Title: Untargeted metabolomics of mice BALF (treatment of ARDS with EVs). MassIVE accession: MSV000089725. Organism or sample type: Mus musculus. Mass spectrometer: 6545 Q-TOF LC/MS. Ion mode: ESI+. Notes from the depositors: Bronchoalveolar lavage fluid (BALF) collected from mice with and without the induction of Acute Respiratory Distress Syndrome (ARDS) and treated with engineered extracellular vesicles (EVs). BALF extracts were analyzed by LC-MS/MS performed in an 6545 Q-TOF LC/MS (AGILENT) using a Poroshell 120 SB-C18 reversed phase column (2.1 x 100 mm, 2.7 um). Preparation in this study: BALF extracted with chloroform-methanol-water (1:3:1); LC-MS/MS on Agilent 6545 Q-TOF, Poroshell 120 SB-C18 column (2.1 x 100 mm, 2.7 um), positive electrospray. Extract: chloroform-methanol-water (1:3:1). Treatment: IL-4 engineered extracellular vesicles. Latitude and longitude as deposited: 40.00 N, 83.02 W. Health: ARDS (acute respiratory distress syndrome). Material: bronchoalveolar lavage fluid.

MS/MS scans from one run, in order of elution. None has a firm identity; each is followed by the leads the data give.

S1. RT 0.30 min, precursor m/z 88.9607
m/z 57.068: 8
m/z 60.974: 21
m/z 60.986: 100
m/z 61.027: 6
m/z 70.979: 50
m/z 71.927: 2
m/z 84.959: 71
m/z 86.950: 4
Reads as inorganic or metal-containing ion.

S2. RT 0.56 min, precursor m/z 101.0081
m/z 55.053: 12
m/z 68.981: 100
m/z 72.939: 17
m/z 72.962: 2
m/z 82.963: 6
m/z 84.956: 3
Reads as inorganic or metal-containing ion.

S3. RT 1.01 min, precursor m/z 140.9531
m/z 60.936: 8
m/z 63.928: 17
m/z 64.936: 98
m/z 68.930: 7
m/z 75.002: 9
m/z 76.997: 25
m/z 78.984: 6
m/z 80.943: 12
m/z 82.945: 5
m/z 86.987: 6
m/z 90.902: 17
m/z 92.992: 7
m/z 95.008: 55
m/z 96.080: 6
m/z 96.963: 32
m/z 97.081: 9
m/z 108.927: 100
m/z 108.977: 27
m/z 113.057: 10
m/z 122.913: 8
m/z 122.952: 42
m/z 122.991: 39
Reads as inorganic or metal-containing ion.

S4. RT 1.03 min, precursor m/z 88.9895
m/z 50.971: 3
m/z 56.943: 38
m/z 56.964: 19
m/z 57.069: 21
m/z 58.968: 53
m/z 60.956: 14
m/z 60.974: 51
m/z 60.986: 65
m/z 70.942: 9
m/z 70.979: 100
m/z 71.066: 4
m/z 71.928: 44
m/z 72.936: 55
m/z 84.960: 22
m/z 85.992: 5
Reads as inorganic or metal-containing ion.

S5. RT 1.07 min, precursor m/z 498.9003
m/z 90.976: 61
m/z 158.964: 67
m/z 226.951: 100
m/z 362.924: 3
Probably not a sample metabolite as such: salt cluster ion, C7H3O10F6Na6+.

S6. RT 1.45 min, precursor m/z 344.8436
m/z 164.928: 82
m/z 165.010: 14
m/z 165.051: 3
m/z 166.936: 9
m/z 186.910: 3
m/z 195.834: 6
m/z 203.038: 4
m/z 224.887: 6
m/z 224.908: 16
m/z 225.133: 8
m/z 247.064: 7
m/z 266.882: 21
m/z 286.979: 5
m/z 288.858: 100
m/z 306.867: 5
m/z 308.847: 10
Reads as inorganic or metal-containing ion.

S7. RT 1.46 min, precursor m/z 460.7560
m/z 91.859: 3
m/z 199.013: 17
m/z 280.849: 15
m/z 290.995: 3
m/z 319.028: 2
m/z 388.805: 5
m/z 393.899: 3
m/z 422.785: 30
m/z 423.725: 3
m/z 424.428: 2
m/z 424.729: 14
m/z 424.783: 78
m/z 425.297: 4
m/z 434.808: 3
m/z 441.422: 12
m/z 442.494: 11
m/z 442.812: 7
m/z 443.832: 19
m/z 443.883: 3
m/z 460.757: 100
Reads as inorganic or metal-containing ion.

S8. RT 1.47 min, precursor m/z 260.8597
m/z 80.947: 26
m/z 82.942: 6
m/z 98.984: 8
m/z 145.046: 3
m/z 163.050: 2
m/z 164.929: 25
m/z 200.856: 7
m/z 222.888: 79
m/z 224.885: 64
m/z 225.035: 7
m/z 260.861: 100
Reads as inorganic or metal-containing ion.

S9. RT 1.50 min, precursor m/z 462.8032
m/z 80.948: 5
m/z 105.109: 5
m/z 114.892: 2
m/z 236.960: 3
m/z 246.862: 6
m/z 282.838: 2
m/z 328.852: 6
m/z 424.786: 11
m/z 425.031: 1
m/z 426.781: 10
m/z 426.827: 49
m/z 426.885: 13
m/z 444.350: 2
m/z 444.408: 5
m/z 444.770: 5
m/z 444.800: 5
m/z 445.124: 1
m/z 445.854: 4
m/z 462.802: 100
Reads as inorganic or metal-containing ion.

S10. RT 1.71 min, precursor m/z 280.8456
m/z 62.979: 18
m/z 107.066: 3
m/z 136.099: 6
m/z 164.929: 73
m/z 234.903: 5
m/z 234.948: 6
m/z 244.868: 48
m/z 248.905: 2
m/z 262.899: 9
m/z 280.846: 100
Reads as inorganic or metal-containing ion.

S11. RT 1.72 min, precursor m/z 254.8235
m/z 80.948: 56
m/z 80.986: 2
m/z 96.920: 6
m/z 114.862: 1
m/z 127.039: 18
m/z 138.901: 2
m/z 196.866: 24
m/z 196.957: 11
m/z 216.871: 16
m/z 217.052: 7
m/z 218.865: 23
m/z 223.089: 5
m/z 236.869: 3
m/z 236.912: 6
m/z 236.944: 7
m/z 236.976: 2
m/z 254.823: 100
Reads as inorganic or metal-containing ion.

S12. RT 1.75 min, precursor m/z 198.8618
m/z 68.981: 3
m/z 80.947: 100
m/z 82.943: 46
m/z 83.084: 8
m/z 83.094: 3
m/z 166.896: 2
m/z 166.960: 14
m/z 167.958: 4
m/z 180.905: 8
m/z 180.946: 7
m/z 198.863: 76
Reads as inorganic or metal-containing ion. This scan alone may not settle the call.

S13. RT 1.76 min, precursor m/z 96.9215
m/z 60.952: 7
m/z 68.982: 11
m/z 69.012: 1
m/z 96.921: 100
Reads as inorganic or metal-containing ion. This scan alone may not settle the call.

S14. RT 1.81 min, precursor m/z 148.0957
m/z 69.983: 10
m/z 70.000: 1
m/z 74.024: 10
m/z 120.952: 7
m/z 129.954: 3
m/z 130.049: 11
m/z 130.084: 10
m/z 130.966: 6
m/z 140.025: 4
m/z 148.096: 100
Tentative composition C6H14NO3+.

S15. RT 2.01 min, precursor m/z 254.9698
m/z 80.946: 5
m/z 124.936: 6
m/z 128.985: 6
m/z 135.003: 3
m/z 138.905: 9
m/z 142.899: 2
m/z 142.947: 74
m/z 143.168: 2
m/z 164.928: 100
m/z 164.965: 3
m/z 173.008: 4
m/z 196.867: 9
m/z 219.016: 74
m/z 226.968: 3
Reads as inorganic or metal-containing ion.

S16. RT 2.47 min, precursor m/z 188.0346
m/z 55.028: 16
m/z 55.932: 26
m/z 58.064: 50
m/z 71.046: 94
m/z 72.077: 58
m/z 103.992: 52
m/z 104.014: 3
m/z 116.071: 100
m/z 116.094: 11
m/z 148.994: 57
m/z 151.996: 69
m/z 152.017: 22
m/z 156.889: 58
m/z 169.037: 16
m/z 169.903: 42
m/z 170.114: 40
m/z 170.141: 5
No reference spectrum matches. No confident formula.

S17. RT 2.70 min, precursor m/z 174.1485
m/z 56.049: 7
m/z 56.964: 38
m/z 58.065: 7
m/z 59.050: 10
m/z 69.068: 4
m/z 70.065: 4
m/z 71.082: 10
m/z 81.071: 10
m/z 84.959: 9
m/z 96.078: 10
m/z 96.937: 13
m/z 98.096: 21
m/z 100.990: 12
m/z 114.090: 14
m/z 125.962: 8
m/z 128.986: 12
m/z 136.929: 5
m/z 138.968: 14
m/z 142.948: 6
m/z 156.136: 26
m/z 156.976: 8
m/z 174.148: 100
The ion is C9H20NO2+.

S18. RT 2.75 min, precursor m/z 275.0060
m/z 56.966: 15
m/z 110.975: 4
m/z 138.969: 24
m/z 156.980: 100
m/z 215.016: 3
Reads as inorganic or metal-containing ion.

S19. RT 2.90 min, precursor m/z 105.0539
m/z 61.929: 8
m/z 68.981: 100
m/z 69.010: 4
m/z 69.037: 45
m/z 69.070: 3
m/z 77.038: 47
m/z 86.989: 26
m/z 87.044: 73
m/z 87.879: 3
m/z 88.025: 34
C4H9O3+; most likely C4H8O3 as [M+H]+. No structure assigned. Some main peaks are unassigned, so the spectrum may be mixed.

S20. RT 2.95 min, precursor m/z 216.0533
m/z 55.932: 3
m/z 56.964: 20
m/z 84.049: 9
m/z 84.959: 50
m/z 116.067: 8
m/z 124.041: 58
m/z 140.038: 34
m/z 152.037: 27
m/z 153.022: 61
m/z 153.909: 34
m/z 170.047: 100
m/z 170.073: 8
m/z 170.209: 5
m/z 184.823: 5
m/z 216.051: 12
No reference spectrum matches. No confident formula. Neutral losses: CH2O2 to 170.047, CH2O2 + H2O to 152.037.

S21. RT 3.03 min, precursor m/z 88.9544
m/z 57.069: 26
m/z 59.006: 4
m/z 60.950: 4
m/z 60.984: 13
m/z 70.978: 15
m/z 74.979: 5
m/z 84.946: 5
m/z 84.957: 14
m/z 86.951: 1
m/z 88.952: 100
Reads as inorganic or metal-containing ion.

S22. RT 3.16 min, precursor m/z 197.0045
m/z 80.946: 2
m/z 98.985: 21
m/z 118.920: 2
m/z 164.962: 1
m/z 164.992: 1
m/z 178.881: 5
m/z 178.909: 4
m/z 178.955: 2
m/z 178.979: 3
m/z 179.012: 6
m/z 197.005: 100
Reads as inorganic or metal-containing ion.
